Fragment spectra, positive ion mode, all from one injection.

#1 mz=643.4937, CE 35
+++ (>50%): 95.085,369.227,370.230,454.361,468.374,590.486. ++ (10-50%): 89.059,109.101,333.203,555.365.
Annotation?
Low-mass fragments fit 109.101 C8H13+, 95.085 C7H11+, 89.059 C4H9O2+. Often a marker: 89.059 (polyethylene glycol unit); isomers are possible. No confident formula. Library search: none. The spectrum may be mixed. RT 3.8 min.

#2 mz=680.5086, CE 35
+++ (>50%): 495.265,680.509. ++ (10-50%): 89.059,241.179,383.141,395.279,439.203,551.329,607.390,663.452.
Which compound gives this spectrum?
Low-mass fragments fit 89.059 C4H9O2+. Often a marker: 89.059 (polyethylene glycol unit); isomers are possible. No confident formula. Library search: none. RT 3.7 min.

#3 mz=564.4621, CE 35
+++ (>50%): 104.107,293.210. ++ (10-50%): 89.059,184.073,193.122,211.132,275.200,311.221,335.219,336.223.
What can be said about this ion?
Low-mass fragments fit 104.107 C5H14NO+, 89.059 C4H9O2+. Often a marker: 104.107 (choline), 89.059 (polyethylene glycol unit); isomers are possible. Formula candidates: C34H62NO5+ (score 0.63, explains 80%). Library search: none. The spectrum may be mixed. RT 3.8 min.

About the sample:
Instrument: Obitrap ID-X Tribrid
Sample: method: reversed-phase C18, positive ESI, lipidomics; run type: pooled QC; material: Bone
Title: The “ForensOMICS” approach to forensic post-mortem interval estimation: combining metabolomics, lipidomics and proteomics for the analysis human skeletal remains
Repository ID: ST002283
